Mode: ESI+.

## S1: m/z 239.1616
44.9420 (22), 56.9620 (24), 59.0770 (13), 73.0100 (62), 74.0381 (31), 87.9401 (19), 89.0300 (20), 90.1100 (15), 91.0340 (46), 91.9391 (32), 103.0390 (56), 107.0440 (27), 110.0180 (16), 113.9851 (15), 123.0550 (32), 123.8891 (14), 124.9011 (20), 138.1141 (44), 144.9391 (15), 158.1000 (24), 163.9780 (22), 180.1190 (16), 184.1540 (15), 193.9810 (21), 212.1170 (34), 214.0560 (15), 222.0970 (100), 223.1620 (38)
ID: No confident formula. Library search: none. Eluted at 70 s.

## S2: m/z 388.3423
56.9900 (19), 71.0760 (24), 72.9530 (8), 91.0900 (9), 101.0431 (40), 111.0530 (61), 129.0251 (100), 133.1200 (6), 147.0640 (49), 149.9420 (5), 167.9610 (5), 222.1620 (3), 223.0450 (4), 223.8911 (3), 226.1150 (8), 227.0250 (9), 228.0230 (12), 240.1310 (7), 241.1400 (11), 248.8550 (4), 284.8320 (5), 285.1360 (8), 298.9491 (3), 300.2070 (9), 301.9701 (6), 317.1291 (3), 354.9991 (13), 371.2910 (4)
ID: Best ion formula, uncertain: C22H46NO4+. Much of the strong signal is not assigned to this ion. Eluted at 70 s.

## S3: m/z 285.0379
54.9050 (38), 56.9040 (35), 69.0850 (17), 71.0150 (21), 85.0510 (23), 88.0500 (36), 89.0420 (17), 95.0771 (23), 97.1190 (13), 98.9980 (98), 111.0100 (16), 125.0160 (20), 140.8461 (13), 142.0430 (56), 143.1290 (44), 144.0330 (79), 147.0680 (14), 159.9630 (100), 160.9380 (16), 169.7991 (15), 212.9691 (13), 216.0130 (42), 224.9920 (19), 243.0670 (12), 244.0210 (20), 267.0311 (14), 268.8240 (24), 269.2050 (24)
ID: No confident formula. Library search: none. Eluted at 70 s.

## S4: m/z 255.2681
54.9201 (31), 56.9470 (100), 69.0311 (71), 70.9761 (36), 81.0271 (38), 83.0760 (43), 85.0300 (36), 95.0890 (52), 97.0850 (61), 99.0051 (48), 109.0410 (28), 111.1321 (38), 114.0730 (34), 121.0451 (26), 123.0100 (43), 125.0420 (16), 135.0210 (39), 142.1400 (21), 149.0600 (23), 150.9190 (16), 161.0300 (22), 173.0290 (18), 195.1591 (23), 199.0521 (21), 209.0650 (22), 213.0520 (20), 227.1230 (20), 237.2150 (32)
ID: No confident formula. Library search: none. Eluted at 69 s.

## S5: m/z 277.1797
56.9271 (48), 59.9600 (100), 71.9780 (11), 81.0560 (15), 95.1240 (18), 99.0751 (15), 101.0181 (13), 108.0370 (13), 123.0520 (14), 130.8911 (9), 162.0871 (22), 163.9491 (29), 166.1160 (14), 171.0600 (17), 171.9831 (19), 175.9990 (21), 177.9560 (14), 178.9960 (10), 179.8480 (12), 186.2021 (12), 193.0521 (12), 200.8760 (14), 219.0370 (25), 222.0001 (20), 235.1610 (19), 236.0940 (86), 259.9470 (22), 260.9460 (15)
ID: Best ion formula, uncertain: C17H25O3+. Much of the strong signal is not assigned to this ion. Eluted at 70 s.

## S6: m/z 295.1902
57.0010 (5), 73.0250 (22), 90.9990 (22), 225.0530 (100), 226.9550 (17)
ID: Likely siloxane background ion. This scan alone may not settle the call. Eluted at 71 s.

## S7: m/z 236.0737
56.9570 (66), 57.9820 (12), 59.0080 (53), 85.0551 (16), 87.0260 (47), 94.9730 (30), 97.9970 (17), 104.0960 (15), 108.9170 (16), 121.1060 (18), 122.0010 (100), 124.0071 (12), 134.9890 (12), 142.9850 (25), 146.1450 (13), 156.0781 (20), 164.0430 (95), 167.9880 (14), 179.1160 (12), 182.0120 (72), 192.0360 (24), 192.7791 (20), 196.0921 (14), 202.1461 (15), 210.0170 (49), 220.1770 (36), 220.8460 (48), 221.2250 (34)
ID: Best ion formula, uncertain: C12H14NO2S+. This scan alone may not settle the call. Much of the strong signal is not assigned to this ion. Eluted at 68 s.

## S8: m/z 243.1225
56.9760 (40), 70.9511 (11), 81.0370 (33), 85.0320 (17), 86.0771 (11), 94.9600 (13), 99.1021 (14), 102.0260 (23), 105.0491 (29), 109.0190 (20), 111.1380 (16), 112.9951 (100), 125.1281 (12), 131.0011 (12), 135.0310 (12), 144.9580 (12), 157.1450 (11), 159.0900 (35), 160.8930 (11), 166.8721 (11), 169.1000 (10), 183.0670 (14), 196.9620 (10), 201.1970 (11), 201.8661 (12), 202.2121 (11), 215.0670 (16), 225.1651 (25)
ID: Best ion formula, uncertain: C12H19O5+. Another ion of the same compound would help confirm this. Much of the strong signal is not assigned to this ion. Eluted at 67 s.

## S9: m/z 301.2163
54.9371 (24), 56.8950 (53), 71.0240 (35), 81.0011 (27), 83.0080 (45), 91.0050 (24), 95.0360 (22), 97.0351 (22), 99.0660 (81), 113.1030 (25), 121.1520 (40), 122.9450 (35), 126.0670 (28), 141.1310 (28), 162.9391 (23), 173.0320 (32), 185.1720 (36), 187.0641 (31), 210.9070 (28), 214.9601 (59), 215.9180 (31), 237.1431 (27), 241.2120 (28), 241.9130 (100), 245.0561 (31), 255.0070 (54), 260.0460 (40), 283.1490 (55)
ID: Mass differences fit C6H12O6 to 121.1520. No confident formula. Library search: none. Eluted at 70 s.

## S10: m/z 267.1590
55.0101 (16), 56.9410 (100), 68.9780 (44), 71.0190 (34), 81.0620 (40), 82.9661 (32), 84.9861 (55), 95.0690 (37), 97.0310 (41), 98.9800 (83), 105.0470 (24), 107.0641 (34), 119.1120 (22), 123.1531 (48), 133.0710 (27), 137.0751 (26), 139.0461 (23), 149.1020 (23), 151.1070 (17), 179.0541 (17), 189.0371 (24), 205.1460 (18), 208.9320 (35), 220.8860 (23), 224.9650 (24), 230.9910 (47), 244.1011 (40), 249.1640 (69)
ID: Best ion formula, uncertain: C15H23O4+. Much of the strong signal is not assigned to this ion. Eluted at 70 s.

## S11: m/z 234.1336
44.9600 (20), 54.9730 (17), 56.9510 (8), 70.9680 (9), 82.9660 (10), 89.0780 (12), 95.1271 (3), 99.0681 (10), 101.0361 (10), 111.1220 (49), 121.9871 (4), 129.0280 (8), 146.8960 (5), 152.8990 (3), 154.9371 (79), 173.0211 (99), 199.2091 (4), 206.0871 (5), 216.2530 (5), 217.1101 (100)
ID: Best ion formula, uncertain: C10H20NO5+. Much of the strong signal is not assigned to this ion. Eluted at 69 s.

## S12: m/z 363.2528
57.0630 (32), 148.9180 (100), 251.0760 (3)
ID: Best ion formula, uncertain: C22H35O4+. This scan alone may not settle the call. Much of the strong signal is not assigned to this ion. Eluted at 68 s.

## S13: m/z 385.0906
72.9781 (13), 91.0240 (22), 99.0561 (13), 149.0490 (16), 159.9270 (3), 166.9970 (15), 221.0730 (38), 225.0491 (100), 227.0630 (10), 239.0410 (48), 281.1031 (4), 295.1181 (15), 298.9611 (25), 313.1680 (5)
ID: Likely siloxane background ion. This scan alone may not settle the call. Eluted at 70 s.

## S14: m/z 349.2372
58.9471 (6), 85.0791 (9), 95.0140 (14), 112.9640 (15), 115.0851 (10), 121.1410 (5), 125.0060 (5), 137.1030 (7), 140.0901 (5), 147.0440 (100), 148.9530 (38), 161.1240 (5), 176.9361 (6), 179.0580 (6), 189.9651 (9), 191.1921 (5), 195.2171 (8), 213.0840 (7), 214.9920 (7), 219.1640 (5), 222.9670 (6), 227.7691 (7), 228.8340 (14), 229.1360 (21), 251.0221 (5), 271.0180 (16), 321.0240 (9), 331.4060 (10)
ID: Composition C21H33O4+; not identified further. Eluted at 69 s.

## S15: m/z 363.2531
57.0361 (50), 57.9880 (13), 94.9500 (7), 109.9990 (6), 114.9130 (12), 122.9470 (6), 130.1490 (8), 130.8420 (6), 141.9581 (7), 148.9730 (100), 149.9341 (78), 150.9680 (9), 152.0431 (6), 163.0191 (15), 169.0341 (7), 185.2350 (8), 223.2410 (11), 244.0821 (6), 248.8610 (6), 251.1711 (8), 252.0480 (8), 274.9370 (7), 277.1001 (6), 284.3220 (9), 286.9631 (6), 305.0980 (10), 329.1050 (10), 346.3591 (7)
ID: Best ion formula, uncertain: C22H35O4+. Much of the strong signal is not assigned to this ion. Eluted at 70 s.

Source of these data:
Organism: Homo sapiens
Mass spectrometer: Orbitrap Eclipse
Preparation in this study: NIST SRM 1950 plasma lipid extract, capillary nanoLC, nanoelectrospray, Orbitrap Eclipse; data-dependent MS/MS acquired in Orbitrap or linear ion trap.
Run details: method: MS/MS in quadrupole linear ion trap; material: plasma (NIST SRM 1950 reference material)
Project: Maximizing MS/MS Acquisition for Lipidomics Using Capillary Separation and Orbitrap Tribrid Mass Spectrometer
Tags: lipidomics, nanoLC, tribrid instrument
